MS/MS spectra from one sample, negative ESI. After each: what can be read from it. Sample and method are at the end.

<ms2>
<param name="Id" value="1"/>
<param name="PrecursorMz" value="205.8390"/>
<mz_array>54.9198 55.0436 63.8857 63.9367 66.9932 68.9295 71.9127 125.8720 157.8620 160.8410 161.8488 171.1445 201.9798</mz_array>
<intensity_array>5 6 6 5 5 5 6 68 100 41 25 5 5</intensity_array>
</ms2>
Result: Likely inorganic or metal-containing ion. (p = 0.80). CE 30.

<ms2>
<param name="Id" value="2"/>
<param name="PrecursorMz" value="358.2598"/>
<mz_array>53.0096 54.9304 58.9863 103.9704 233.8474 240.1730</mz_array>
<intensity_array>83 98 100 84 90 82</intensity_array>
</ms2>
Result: Tentative composition C19H36NO5-. Much of the strong signal is not assigned to this ion. CE 30.

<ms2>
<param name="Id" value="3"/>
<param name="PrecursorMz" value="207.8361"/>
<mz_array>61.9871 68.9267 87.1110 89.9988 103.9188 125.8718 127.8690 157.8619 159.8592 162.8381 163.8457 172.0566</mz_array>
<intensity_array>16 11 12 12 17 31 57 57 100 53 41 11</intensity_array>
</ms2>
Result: Likely inorganic or metal-containing ion. (p = 0.80). CE 30.
